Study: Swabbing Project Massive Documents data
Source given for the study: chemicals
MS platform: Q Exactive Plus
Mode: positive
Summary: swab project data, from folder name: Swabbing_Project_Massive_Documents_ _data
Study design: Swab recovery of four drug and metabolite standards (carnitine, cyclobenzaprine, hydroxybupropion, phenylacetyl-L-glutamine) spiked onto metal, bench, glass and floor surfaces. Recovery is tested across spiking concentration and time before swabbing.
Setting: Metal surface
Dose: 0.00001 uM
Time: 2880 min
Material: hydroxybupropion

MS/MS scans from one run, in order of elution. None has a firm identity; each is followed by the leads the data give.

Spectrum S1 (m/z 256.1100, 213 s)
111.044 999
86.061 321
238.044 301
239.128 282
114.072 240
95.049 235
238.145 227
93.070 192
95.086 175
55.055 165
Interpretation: Small ions: 95.086 C7H11+, 93.070 C7H9+, 86.061 C4H8NO+, 55.055 C4H7+. No formula scored well. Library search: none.

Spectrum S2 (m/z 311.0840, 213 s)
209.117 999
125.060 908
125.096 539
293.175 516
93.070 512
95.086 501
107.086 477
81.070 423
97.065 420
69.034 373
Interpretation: [M+H]+ of C12H14N4O4S; a weak lead is Sulfadimethoxine, COc1cc(NS(=O)(=O)c2ccc(N)cc2)nc(OC)n1 or something close to it. A better scan would help confirm this.
Ranked candidates for C12H14N4O4S [M+H]+: Sulfadimethoxine, COc1cc(NS(=O)(=O)c2ccc(N)cc2)nc(OC)n1 0.27; Sulfadoxine, COc1ncnc(NS(=O)(=O)c2ccc(N)cc2)c1OC 0.06; sulphamoprine, COc1cc(OC)nc(NS(=O)(=O)c2ccc(N)cc2)n1 0.04; not listed 0.63

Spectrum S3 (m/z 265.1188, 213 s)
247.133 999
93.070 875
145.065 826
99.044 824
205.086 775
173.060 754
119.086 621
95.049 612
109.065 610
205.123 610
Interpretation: Fragment formulas: 145.065 C10H9O+, 93.070 C7H9+. Ion formula probably C13H17N2O4+.

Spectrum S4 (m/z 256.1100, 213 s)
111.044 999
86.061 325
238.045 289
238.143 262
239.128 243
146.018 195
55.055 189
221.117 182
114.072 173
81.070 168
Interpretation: Small ions: 86.061 C4H8NO+, 81.070 C6H9+, 55.055 C4H7+. No formula scored well. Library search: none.

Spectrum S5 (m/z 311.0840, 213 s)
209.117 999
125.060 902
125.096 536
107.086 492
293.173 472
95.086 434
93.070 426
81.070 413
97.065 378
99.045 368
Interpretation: [M+H]+ of C12H14N4O4S; a weak lead is Sulfadimethoxine, COc1cc(NS(=O)(=O)c2ccc(N)cc2)nc(OC)n1 or something close to it. A better scan would help confirm this.
Ranked candidates for C12H14N4O4S [M+H]+: Sulfadimethoxine, COc1cc(NS(=O)(=O)c2ccc(N)cc2)nc(OC)n1 0.31; Sulfadoxine, COc1ncnc(NS(=O)(=O)c2ccc(N)cc2)c1OC 0.06; sulphamoprine, COc1cc(OC)nc(NS(=O)(=O)c2ccc(N)cc2)n1 0.05; not listed 0.58

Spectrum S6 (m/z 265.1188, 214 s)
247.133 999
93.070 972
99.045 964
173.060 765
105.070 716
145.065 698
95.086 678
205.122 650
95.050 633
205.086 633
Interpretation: Fragment formulas: 173.060 C11H9O2+, 99.045 C5H7O2+, 93.070 C7H9+. Ion formula probably C13H17N2O4+.

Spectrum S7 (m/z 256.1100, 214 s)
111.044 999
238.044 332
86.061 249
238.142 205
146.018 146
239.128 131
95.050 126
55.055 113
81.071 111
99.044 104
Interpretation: Small ions: 86.061 C4H8NO+, 81.071 C6H9+, 55.055 C4H7+. No formula scored well. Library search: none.

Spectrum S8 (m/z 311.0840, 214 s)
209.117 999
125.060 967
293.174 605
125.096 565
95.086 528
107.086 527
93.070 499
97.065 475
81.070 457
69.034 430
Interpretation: [M+H]+ of C12H14N4O4S; a weak lead is Sulfadimethoxine, COc1cc(NS(=O)(=O)c2ccc(N)cc2)nc(OC)n1 or something close to it. A better scan would help confirm this.
Ranked candidates for C12H14N4O4S [M+H]+: Sulfadimethoxine, COc1cc(NS(=O)(=O)c2ccc(N)cc2)nc(OC)n1 0.27; Sulfadoxine, COc1ncnc(NS(=O)(=O)c2ccc(N)cc2)c1OC 0.06; sulphamoprine, COc1cc(OC)nc(NS(=O)(=O)c2ccc(N)cc2)n1 0.04; not listed 0.63
